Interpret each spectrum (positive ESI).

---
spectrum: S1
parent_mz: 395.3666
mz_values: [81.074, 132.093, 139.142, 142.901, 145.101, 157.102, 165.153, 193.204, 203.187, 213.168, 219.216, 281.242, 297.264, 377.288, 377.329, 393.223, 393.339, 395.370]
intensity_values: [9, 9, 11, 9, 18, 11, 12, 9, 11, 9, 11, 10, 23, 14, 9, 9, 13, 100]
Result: Tentative composition C29H47+. A better scan would help confirm this. tR 7.9 min.

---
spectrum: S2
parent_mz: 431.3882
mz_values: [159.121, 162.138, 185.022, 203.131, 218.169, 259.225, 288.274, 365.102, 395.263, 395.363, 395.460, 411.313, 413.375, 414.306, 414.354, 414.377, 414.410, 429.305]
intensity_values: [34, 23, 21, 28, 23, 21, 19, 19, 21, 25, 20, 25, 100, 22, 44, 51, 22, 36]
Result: Tentative composition C29H51O2+. Much of the strong signal is not assigned to this ion. tR 7.9 min.

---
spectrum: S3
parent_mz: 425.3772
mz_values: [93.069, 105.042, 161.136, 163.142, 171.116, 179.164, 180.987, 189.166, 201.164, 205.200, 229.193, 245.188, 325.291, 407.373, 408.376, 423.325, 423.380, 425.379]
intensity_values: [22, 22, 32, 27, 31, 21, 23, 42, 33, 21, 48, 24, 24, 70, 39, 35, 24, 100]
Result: Tentative composition C30H49O+. Much of the strong signal is not assigned to this ion. tR 7.9 min.

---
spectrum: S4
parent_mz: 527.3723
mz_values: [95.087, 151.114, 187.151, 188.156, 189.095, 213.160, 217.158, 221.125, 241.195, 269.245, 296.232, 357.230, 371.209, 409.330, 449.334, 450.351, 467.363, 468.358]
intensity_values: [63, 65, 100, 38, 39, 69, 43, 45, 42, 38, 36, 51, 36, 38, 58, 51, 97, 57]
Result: Composition C33H51O5+; not identified further. A better scan would help confirm this. Much of the strong signal is not assigned to this ion. tR 7.9 min.

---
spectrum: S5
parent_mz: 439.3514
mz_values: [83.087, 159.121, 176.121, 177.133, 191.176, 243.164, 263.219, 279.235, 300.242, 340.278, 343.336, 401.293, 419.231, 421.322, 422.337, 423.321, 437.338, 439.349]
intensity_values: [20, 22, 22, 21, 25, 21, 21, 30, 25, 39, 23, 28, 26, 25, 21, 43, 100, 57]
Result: Low-mass fragments fit 83.087 C6H11+. Candidate ion formulas, none certain: C25H47N2O4+, score 0.25. tR 7.9 min.

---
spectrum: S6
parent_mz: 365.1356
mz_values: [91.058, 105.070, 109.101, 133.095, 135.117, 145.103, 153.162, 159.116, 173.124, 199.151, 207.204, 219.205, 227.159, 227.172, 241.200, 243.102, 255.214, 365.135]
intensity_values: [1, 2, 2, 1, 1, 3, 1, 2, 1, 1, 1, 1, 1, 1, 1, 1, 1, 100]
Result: Composition C20H22NaO5+; not identified further. This ion alone may not settle the call. tR 8.0 min.

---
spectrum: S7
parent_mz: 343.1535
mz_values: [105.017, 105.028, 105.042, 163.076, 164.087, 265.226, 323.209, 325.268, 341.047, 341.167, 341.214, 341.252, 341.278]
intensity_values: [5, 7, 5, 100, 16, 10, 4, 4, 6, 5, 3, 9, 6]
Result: [M+H]+ of C20H22O5; best candidate, uncertain: Di(propylene glycol) dibenzoate, CC(COCC(C)OC(=O)c1ccccc1)OC(=O)c1ccccc1. A better scan would help confirm this. tR 8.0 min.
Assigned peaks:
163.076 = C10H11O2+
105.017 = C3H5O4+
Ranked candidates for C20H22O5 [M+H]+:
Di(propylene glycol) dibenzoate, CC(COCC(C)OC(=O)c1ccccc1)OC(=O)c1ccccc1, p=63%
3-(3-benzoyloxypropoxy)propyl benzoate, O=C(OCCCOCCCOC(=O)c1ccccc1)c1ccccc1, p=11%
2-(2-benzoyloxypropoxy)propyl benzoate, CC(COC(=O)c1ccccc1)OCC(C)OC(=O)c1ccccc1, p=8%
none of these, p=18%

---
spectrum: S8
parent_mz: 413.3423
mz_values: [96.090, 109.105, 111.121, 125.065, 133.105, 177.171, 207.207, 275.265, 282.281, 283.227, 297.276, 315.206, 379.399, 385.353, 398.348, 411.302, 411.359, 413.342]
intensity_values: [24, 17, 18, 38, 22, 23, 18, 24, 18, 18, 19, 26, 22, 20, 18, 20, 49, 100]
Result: Tentative composition C28H45O2+. A better scan would help confirm this. Much of the strong signal is not assigned to this ion. tR 8.0 min.

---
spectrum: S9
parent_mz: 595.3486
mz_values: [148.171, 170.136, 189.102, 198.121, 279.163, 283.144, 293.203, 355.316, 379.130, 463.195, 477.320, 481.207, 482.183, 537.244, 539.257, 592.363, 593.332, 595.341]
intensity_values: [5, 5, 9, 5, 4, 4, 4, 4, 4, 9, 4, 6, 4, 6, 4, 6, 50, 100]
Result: Tentative composition C30H52NaO10+. This ion alone may not settle the call. tR 8.0 min.

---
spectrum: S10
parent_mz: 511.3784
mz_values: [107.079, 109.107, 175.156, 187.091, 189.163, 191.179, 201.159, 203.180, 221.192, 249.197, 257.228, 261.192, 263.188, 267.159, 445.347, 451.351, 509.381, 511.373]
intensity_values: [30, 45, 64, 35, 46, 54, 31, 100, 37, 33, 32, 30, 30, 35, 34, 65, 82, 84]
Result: Tentative composition C33H51O4+. A better scan would help confirm this. Much of the strong signal is not assigned to this ion. tR 8.0 min.

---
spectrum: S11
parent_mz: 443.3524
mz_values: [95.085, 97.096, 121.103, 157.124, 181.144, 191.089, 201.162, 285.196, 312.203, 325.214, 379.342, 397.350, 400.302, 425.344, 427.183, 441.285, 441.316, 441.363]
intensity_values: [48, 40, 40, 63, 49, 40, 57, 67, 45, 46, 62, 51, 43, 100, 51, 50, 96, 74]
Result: Tentative composition C29H47O3+. Much of the strong signal is not assigned to this ion. tR 8.0 min.

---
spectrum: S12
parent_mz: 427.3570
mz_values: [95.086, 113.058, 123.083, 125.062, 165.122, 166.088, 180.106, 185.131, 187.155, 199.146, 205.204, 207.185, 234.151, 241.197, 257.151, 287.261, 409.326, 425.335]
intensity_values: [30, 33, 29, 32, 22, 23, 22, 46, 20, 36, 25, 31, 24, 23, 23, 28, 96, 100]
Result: Tentative composition C29H47O2+. Much of the strong signal is not assigned to this ion. tR 8.1 min.

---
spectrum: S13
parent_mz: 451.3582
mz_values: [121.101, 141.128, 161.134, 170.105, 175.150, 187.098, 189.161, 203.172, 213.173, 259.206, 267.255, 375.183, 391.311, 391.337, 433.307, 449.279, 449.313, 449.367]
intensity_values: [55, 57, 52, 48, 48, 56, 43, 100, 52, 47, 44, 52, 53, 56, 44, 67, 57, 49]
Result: Tentative composition C31H47O2+. A better scan would help confirm this. Much of the strong signal is not assigned to this ion. tR 8.1 min.

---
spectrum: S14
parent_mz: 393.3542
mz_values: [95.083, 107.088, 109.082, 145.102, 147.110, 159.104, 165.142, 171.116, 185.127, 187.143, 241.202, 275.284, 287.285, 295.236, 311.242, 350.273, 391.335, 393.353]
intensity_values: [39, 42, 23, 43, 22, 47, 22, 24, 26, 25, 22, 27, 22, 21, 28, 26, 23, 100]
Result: Tentative composition C29H45+. A better scan would help confirm this. Much of the strong signal is not assigned to this ion. tR 8.1 min.

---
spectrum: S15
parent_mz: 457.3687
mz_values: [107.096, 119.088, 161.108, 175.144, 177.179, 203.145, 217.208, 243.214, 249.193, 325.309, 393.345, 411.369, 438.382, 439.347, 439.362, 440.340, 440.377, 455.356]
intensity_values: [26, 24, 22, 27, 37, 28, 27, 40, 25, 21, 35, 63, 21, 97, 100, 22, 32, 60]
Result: Neutral losses: NH3 to 440.340, H2O to 439.362. tR 8.1 min.

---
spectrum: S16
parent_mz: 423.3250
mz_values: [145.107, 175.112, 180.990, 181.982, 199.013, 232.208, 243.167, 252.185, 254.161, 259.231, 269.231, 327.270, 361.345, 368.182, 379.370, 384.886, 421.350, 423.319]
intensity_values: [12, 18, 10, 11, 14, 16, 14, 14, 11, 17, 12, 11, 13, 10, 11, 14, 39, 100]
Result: Tentative composition C27H44NaO2+. This ion alone may not settle the call. tR 8.1 min.

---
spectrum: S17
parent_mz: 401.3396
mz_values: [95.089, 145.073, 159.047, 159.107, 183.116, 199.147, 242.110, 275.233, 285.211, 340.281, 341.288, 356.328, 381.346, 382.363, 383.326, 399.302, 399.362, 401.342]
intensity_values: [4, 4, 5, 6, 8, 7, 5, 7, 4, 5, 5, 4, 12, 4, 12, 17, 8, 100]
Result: Tentative composition C27H45O2+. tR 8.2 min.

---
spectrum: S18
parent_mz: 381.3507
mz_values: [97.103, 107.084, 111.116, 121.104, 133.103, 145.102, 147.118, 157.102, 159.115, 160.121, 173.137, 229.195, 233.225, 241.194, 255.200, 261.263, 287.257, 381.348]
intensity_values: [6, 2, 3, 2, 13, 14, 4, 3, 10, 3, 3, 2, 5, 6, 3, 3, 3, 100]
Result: Tentative composition C28H45+. tR 8.2 min.

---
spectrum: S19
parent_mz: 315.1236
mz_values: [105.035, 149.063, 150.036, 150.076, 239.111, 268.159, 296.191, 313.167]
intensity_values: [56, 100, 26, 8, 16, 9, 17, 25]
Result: [M+H]+ of C18H18O5, probably Diethylene glycol dibenzoate, O=C(OCCOCCOC(=O)c1ccccc1)c1ccccc1. Much of the strong signal is not assigned to this ion. tR 8.3 min.

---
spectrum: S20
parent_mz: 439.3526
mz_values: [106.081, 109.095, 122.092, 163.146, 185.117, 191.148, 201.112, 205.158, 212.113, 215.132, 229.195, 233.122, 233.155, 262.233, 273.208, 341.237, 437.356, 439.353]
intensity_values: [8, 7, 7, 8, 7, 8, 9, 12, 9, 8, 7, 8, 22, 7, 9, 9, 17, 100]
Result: Tentative composition C30H47O2+. A better scan would help confirm this. tR 8.3 min.

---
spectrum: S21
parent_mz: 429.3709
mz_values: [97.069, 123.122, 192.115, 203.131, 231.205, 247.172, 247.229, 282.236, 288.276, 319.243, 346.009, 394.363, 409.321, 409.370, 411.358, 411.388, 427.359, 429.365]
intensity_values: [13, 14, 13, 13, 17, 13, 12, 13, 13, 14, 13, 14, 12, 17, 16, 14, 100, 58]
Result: Candidate ion formulas, none certain: C29H49O2+, score 0.61. If right, neutral C29H48O2, [M+H]+. tR 8.3 min.

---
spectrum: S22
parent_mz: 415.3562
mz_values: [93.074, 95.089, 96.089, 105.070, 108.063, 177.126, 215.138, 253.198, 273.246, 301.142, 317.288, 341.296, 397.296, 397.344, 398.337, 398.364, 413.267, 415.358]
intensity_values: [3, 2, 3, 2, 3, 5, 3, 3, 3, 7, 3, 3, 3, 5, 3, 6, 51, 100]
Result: Tentative composition C28H47O2+. A better scan would help confirm this. tR 8.4 min.

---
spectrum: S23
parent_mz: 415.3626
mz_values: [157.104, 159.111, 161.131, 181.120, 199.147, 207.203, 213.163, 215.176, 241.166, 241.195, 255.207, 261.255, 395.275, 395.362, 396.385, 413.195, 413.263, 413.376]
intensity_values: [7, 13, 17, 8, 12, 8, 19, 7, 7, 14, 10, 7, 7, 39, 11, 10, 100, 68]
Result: No annotation. tR 8.4 min.

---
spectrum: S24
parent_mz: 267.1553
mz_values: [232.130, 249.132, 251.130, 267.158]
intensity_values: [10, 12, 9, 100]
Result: Tentative composition C15H23O4+. A better scan would help confirm this. tR 8.4 min.

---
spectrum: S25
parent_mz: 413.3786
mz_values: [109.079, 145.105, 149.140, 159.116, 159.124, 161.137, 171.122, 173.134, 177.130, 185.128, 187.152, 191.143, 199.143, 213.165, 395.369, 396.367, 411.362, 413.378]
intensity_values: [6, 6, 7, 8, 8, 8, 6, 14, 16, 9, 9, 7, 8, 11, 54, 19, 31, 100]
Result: Tentative composition C29H49O+. tR 8.4 min.

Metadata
Species: Homo sapiens
MS platform: maXis
Run details: clinical group: deceased; extract: 80% methanol; material: skin swab; method: reverse phase C18, positive ESI, maXis II; treatment: decomposition of donor body outdoors
Study: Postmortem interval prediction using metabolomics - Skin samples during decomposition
